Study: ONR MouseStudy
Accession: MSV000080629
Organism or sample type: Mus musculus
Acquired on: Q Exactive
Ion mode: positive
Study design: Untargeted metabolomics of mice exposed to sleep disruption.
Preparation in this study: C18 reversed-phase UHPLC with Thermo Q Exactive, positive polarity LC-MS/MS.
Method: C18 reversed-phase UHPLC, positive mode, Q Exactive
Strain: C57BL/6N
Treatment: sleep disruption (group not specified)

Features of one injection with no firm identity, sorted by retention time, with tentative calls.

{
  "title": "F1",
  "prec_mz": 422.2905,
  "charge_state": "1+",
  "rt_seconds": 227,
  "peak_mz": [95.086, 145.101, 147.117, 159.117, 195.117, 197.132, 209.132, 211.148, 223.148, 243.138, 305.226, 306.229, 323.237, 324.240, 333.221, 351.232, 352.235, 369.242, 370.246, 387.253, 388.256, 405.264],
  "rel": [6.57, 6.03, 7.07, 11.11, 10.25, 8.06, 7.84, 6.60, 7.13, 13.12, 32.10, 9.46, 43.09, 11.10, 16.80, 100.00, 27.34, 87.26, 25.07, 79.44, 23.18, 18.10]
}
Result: [M+NH4]+ of C24H36O5; a weak lead is 3a-7,12-diketo-cholanic-acid, CC(CCC(=O)O)C1CCC2C3C(=O)CC4CC(O)CCC4(C)C3CC(=O)C12C or something close to it. Class: Steroids and steroid derivatives. Confidence 0.65.
Peaks:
405.264 C24H37O5+ loss of NH3
387.253 C24H35O4+ loss of H2O + NH3
369.242 C24H33O3+ loss of 2 H2O + NH3
351.232 C24H31O2+ loss of H9NO3
333.221 C24H29O+ loss of H11NO4
323.237 C23H31O+ loss of CH9NO4
305.226 C23H29+ loss of CH11NO5
223.148 C17H19+ loss of C7H21NO5
211.148 C16H19+
209.132 C16H17+
197.132 C15H17+
195.117 C15H15+
159.117 C12H15+
147.117 C11H15+
145.101 C11H13+
95.086 C7H11+
Candidates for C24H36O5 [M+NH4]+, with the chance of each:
3a-7,12-diketo-cholanic-acid, CC(CCC(=O)O)C1CCC2C3C(=O)CC4CC(O)CCC4(C)C3CC(=O)C12C 0.34
3alpha-Hydroxy-1,7-dioxo-5beta-cholan-24-oic Acid, CC(CCC(=O)O)C1CCC2C3C(=O)CC4CC(O)CC(=O)C4(C)C3CCC12C 0.05
CC(CCC(=O)O)C1CCC2C3CC(=O)C4CC(=O)CCC4(C)C3CC(O)C12C 0.03
other 0.58

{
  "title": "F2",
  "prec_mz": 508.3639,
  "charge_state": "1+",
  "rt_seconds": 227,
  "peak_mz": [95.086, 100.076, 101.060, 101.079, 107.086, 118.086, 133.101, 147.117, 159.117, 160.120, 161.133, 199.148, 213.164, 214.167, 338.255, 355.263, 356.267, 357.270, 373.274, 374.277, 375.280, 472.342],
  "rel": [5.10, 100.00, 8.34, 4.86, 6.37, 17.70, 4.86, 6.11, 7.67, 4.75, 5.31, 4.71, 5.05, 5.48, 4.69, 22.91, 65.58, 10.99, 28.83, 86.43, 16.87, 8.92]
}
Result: [M+H]+ of C29H49NO6; a weak lead is Val-CA, CC(C)C(NC(=O)CCC(C)C1CCC2C3C(O)CC4CC(O)CCC4(C)C3CC(O)C12C)C(=O)O or something close to it. Some main peaks are unassigned, so the spectrum may be mixed.

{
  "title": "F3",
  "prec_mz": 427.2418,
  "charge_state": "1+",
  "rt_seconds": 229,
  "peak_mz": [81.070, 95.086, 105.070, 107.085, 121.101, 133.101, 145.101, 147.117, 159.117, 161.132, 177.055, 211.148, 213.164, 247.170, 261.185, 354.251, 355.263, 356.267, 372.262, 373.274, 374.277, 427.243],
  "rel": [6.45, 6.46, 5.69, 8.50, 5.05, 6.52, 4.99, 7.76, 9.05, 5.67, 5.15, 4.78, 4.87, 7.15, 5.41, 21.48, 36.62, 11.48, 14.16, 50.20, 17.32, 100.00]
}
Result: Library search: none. Formula: undetermined. Low-mass fragments fit 161.132 C12H17+, 159.117 C12H15+, 147.117 C11H15+, 145.101 C11H13+, 133.101 C10H13+, 121.101 C9H13+, 107.085 C8H11+, 105.070 C8H9+, 95.086 C7H11+, 81.070 C6H9+.

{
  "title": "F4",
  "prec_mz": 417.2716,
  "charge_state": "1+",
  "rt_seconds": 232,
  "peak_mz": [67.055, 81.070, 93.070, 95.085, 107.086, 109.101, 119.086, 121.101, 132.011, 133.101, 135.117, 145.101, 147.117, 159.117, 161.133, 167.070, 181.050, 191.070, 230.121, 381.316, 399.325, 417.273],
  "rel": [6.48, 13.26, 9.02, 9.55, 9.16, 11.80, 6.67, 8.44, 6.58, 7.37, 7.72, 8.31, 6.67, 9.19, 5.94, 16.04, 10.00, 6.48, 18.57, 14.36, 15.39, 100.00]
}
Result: Ion C22H38N2NaO4+, likely [M+Na]+ of C22H38N2O4; structure open. Another ion of the same compound would help confirm this. Confidence 0.78.
Peaks:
417.273 C22H38N2NaO4+ (precursor)
191.070 C11H11O3+
181.050 C9H9O4+
167.070 C9H11O3+
161.133 C12H17+
159.117 C12H15+
147.117 C11H15+
145.101 C11H13+
135.117 C10H15+
133.101 C10H13+
121.101 C9H13+
119.086 C9H11+
109.101 C8H13+
107.086 C8H11+
95.085 C7H11+
93.070 C7H9+
81.070 C6H9+
67.055 C5H7+

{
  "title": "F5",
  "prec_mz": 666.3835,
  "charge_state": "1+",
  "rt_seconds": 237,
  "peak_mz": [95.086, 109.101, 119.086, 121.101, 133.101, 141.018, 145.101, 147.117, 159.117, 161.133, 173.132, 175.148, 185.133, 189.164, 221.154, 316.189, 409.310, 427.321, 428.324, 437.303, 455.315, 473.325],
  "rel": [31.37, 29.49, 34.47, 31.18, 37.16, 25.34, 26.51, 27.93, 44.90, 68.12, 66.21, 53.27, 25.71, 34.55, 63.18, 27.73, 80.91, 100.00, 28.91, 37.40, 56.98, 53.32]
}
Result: Ion formula probably C35H56NO11+. Confidence 0.89.
Peaks:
473.325 C29H45O5+ loss of C6H11NO6
455.315 C29H43O4+
437.303 C29H41O3+
427.321 C28H43O3+
409.310 C28H41O2+
316.189 C19H26NO3+
221.154 C14H21O2+
189.164 C14H21+
185.133 C14H17+
175.148 C13H19+
173.132 C13H17+
161.133 C12H17+
159.117 C12H15+
147.117 C11H15+
145.101 C11H13+
141.018 C6H5O4+
133.101 C10H13+
121.101 C9H13+
119.086 C9H11+
109.101 C8H13+
95.086 C7H11+

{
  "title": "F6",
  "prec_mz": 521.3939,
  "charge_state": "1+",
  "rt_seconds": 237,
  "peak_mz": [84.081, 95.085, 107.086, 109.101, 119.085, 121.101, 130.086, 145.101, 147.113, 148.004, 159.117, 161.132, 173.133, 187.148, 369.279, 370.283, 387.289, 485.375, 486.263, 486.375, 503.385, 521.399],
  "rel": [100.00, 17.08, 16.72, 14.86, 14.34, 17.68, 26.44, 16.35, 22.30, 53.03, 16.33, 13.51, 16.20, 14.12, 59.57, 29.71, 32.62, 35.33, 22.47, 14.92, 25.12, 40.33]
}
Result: Likely Lys-CDCA, CC(CCC(=O)NC(CCCCN)C(=O)O)C1CCC2C3C(O)CC4CC(O)CCC4(C)C3CCC12C or a close isomer (C30H52N2O5, [M+H]+). Confidence 0.72.
Peaks:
521.399 C30H53N2O5+ (precursor)
503.385 C30H51N2O4+ loss of H2O
485.375 C30H49N2O3+ loss of 2 H2O
387.289 C25H39O3+ loss of C5H14N2O2
187.148 C14H19+
173.133 C13H17+
161.132 C12H17+
159.117 C12H15+
147.113 C6H15N2O2+
145.101 C11H13+
130.086 C6H12NO2+
121.101 C9H13+
119.085 C9H11+
109.101 C8H13+
107.086 C8H11+
95.085 C7H11+
84.081 C5H10N+

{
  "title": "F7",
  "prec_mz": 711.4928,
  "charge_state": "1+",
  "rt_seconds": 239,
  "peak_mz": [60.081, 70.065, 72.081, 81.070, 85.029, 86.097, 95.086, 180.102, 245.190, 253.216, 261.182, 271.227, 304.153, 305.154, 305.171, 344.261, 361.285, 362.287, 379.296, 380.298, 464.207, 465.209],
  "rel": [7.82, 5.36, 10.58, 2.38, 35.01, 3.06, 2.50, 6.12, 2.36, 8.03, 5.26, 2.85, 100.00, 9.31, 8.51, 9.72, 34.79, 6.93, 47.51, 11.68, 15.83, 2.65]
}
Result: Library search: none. Formula: undetermined. Low-mass fragments fit 85.029 C4H5O2+, 72.081 C4H10N+, 70.065 C4H8N+, 60.081 C3H10N+. Often a marker: 85.029 (the acylcarnitine marker); isomers are possible.

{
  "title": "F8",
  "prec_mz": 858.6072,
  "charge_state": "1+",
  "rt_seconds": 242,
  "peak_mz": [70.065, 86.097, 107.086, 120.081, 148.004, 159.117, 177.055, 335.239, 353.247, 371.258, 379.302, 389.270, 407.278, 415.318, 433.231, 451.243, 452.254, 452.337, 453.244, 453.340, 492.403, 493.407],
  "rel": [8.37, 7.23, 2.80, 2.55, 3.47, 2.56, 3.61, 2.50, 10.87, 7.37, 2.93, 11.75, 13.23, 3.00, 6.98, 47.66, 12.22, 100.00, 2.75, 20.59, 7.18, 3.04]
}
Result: Ion formula probably C50H84NO10+. Another ion of the same compound would help confirm this. Confidence 0.79.
Peaks:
452.337 C26H46NO5+
452.254 C28H36O5+•
451.243 C35H31+
407.278 C24H39O5+
389.270 C24H37O4+
371.258 C24H35O3+
353.247 C24H33O2+
86.097 C5H12N+
70.065 C4H8N+

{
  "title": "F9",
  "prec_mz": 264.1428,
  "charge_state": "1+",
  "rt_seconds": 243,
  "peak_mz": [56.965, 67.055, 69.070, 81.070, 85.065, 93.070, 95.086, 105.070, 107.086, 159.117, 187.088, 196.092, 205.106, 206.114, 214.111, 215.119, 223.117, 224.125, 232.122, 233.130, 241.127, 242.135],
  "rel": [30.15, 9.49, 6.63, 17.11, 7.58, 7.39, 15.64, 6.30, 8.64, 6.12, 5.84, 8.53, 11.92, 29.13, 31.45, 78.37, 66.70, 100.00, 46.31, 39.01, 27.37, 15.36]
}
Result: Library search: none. Formula: undetermined. Low-mass fragments fit 159.117 C12H15+, 107.086 C8H11+, 105.070 C8H9+, 95.086 C7H11+, 93.070 C7H9+, 85.065 C5H9O+, 81.070 C6H9+, 69.070 C5H9+, 67.055 C5H7+.

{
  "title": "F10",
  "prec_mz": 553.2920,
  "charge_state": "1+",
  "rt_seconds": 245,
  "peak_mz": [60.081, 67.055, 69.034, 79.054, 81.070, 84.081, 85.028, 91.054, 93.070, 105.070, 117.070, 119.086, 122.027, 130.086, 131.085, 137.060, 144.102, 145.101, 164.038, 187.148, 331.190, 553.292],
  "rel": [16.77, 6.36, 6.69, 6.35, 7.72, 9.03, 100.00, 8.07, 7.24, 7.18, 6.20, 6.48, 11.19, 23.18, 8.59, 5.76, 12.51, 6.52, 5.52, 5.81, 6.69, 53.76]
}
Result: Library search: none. Formula: undetermined. Low-mass fragments fit 145.101 C11H13+, 131.085 C10H11+, 119.086 C9H11+, 117.070 C9H9+, 105.070 C8H9+, 93.070 C7H9+, 91.054 C7H7+, 85.028 C4H5O2+, 84.081 C5H10N+, 81.070 C6H9+, 79.054 C6H7+, 69.034 C4H5O+, 67.055 C5H7+, 60.081 C3H10N+. Often a marker: 85.028 (the acylcarnitine marker); isomers are possible.

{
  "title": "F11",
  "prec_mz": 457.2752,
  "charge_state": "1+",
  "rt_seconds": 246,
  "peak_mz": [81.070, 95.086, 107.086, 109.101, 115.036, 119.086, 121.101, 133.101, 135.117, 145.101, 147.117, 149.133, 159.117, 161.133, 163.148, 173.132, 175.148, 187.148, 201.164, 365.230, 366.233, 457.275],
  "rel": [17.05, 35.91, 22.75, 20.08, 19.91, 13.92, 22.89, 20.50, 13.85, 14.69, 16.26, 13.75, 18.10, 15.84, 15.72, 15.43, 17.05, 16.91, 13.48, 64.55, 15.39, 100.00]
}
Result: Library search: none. Formula: undetermined. Low-mass fragments fit 173.132 C13H17+, 163.148 C12H19+, 161.133 C12H17+, 159.117 C12H15+, 149.133 C11H17+, 147.117 C11H15+, 145.101 C11H13+, 135.117 C10H15+, 133.101 C10H13+, 121.101 C9H13+, 119.086 C9H11+, 109.101 C8H13+, 107.086 C8H11+, 95.086 C7H11+, 81.070 C6H9+.

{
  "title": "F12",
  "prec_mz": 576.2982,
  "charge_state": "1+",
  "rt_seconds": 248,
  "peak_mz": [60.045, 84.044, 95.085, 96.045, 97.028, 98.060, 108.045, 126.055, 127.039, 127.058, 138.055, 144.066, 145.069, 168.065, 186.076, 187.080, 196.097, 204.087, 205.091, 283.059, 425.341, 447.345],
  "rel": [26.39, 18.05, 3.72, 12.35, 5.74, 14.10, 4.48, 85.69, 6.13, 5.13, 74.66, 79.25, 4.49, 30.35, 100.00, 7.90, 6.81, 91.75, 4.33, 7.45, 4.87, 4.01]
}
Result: Ion formula probably C27H46NO12+. Confidence 0.75.
Peaks:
283.059 C16H11O5+
204.087 C8H14NO5+
196.097 C10H14NO3+
186.076 C8H12NO4+
168.065 C8H10NO3+
144.066 C6H10NO3+
138.055 C7H8NO2+
127.039 C6H7O3+
126.055 C6H8NO2+
108.045 C6H6NO+
98.060 C5H8NO+
97.028 C5H5O2+
96.045 C5H6NO+
84.044 C4H6NO+
60.045 C2H6NO+

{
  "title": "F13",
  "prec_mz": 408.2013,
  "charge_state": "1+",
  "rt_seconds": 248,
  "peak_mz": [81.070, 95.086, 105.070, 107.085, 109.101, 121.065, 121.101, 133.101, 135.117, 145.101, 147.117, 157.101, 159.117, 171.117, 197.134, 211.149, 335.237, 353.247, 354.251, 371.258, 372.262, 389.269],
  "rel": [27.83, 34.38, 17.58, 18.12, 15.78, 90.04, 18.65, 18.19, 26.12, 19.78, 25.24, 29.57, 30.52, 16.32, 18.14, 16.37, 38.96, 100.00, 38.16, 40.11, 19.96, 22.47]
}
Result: Ion C21H30NO7+, likely [M+NH4]+ of C21H26O7; structure open. This scan alone may not settle the call. Confidence 0.78.
Peaks:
211.149 C16H19+ loss of C5H11NO7
171.117 C13H15+
159.117 C12H15+
157.101 C12H13+
147.117 C11H15+
145.101 C11H13+
135.117 C10H15+
133.101 C10H13+
121.101 C9H13+
121.065 C8H9O+
109.101 C8H13+
107.085 C8H11+
105.070 C8H9+
95.086 C7H11+
81.070 C6H9+
Candidates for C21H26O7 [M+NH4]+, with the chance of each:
Salvinorin B, COC(=O)C1CC(O)C(=O)C2C1(C)CCC1C(=O)OC(c3ccoc3)CC12C 0.14
other 0.86

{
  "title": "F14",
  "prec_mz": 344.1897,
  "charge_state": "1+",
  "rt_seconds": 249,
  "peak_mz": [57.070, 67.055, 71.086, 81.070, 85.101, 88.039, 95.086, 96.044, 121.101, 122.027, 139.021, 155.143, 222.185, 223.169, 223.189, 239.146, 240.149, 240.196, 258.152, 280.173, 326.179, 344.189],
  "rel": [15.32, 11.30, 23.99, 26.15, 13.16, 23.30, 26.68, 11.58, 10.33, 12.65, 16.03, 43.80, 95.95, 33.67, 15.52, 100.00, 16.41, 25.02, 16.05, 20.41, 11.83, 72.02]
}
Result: Ion C17H30NO4S+, likely [M+H]+ of C17H29NO4S; structure open. Confidence 0.78.
Peaks:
344.189 C17H30NO4S+ (precursor)
326.179 C17H28NO3S+ loss of H2O
280.173 C16H26NOS+ loss of CH2O2 + H2O
258.152 C13H24NO2S+ loss of C4H6O2
240.196 C14H26NO2+ loss of C3H4O2S
239.146 C14H23OS+ loss of C3H7NO3
223.169 C14H23O2+ loss of C3H7NO2S
222.185 C14H24NO+ loss of C3H6O3S
155.143 C10H19O+ loss of C7H11NO3S
139.021 C7H7OS+
122.027 C3H8NO2S+
121.101 C9H13+
96.044 C5H6NO+
95.086 C7H11+
88.039 C3H6NO2+
85.101 C6H13+
81.070 C6H9+
71.086 C5H11+
67.055 C5H7+
57.070 C4H9+

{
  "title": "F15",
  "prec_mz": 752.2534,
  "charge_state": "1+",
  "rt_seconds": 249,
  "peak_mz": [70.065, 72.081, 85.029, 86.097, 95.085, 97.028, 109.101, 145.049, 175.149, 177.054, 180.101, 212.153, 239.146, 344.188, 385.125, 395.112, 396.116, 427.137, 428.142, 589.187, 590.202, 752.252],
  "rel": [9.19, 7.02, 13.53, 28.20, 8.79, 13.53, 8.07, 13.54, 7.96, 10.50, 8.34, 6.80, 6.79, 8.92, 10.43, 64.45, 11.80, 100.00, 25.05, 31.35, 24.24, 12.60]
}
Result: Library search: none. Formula: undetermined. Losses from the precursor: C6H10O5 to 590.202. Low-mass fragments fit 109.101 C8H13+, 95.085 C7H11+, 86.097 C5H12N+, 85.029 C4H5O2+, 72.081 C4H10N+, 70.065 C4H8N+. Often a marker: 86.097 (leucine or isoleucine immonium); isomers are possible.

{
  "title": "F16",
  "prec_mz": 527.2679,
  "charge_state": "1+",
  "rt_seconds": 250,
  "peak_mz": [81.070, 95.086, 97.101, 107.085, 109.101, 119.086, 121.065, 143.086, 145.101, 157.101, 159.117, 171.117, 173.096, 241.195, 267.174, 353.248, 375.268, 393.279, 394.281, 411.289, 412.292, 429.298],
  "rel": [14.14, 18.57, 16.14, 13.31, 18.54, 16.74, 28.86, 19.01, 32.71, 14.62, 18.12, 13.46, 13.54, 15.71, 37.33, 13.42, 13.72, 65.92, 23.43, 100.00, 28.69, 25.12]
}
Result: Ion C27H43O8S+, likely [M+H]+ of C27H42O8S; structure open. Confidence 0.76.
Peaks:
429.298 C27H41O4+ loss of H2O4S
353.248 C24H33O2+ loss of C3H10O6S
267.174 C19H23O+
241.195 C18H25+
173.096 C12H13O+
171.117 C13H15+
159.117 C12H15+
157.101 C12H13+
145.101 C11H13+
143.086 C11H11+
121.065 C8H9O+
119.086 C9H11+
109.101 C8H13+
107.085 C8H11+
97.101 C7H13+
95.086 C7H11+
81.070 C6H9+

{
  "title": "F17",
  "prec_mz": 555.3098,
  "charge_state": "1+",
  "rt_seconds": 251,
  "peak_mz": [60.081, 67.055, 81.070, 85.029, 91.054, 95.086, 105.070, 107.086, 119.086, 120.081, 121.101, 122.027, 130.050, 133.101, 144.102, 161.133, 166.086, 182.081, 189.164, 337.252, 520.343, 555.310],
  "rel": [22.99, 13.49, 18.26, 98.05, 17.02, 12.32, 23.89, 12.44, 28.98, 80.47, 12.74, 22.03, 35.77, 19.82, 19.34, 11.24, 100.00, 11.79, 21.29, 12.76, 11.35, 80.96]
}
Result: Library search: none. Ranked ion formulas (unconfirmed): C28H47N2O7S+ 0.33. Low-mass fragments fit 161.133 C12H17+, 133.101 C10H13+, 130.050 C5H8NO3+, 121.101 C9H13+, 120.081 C8H10N+, 119.086 C9H11+, 107.086 C8H11+, 105.070 C8H9+, 95.086 C7H11+, 91.054 C7H7+, 85.029 C4H5O2+, 81.070 C6H9+, 67.055 C5H7+, 60.081 C3H10N+. Often a marker: 120.081 (phenylalanine immonium), 91.054 (benzyl or tropylium), 85.029 (the acylcarnitine marker); isomers are possible.

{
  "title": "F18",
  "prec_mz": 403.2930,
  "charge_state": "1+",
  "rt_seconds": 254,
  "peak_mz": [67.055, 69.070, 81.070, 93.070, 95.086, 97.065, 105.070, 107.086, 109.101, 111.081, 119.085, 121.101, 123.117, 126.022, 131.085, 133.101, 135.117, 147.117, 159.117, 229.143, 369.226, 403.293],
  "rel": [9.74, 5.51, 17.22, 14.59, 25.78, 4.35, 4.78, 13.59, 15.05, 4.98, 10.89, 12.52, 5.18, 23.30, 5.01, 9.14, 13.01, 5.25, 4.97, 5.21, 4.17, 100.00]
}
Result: Ion formula probably C22H40N2NaO3+. Another ion of the same compound would help confirm this. Confidence 0.64.
Peaks:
403.293 C22H40N2NaO3+ (precursor)
229.143 C13H20NNaO+•
159.117 C12H15+
147.117 C11H15+
135.117 C10H15+
133.101 C10H13+
131.085 C10H11+
123.117 C9H15+
121.101 C9H13+
119.085 C9H11+
111.081 C7H11O+
109.101 C8H13+
107.086 C8H11+
105.070 C8H9+
97.065 C6H9O+
95.086 C7H11+
93.070 C7H9+
81.070 C6H9+
69.070 C5H9+
67.055 C5H7+

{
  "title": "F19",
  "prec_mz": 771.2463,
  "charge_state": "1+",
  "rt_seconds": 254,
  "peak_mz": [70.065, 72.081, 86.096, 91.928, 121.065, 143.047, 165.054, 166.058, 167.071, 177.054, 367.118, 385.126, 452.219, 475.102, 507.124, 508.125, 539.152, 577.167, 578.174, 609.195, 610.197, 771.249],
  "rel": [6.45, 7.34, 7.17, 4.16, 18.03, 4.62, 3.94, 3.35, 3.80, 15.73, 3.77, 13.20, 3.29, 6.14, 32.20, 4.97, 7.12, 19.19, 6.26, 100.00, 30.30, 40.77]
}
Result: Ion C36H44NaO17+, likely [M+Na]+ of C36H44O17; structure open. Confidence 0.76.
Peaks:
771.249 C36H44NaO17+ (precursor)
609.195 C30H34NaO12+ loss of C6H10O5
577.167 C29H30NaO11+ loss of C7H14O6
507.124 C25H24NaO10+
475.102 C24H20NaO9+
177.054 C10H9O3+
143.047 C8H8NaO+
121.065 C8H9O+
Candidates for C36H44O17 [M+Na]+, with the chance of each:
CC=C1C(OC2OC(CO)C(O)C(O)C2O)OC=C(C(=O)OCCc2ccc(O)cc2)C1CC(=O)OCC1OC(Oc2ccccc2)C(O)C(O)C1O (in silico) 0.04
COC(=O)C1=COC(OC2OC(CO)C(O)C(O)C2O)C(=CCOC(=O)CCc2cc(OC)c(O)c(OC)c2)C1CC(=O)OCCc1ccc(O)cc1 (in silico) 0.04
CC=C1C(OC2OC(CO)C(O)C(O)C2O)OC=C(C(=O)OC)C1CC(=O)OCC1OC(Oc2ccc(OCc3ccccc3)cc2)C(O)C(O)C1O (in silico) 0.03
other 0.89

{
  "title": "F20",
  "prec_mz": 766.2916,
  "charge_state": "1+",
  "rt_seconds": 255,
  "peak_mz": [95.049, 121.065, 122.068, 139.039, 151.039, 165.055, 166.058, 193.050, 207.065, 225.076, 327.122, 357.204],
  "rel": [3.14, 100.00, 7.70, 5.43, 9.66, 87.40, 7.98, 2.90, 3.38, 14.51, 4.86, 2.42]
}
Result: Ion C36H48NO17+, likely [M+NH4]+ of C36H44O17; structure open. Confidence 0.75.
Peaks:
327.122 C19H19O5+
225.076 C11H13O5+
165.055 C9H9O3+
151.039 C8H7O3+
139.039 C7H7O3+
121.065 C8H9O+

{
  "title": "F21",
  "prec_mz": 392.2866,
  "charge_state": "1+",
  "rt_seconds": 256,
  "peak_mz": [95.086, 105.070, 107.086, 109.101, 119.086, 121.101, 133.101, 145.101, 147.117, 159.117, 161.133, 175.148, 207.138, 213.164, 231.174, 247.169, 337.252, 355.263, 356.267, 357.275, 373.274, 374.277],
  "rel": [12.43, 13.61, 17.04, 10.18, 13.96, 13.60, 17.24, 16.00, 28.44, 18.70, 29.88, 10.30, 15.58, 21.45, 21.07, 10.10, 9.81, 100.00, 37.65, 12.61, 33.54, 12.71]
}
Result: Ion C24H39O4+, likely [M+H]+ of C24H38O4; structure open. The selected precursor is its M+1 isotope peak. Confidence 0.71.

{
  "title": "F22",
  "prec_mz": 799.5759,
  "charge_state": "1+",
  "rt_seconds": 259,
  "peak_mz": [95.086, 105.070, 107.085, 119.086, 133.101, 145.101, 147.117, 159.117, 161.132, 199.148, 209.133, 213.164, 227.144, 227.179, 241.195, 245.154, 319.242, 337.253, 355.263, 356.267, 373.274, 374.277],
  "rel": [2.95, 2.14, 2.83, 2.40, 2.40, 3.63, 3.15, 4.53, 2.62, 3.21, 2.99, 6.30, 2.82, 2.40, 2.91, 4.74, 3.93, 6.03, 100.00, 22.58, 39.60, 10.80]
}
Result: Ion formula probably C48H79O9+. Another ion of the same compound would help confirm this. Confidence 0.70.
Peaks:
373.274 C24H37O3+
355.263 C24H35O2+
337.253 C24H33O+
245.154 C16H21O2+
213.164 C16H21+
159.117 C12H15+
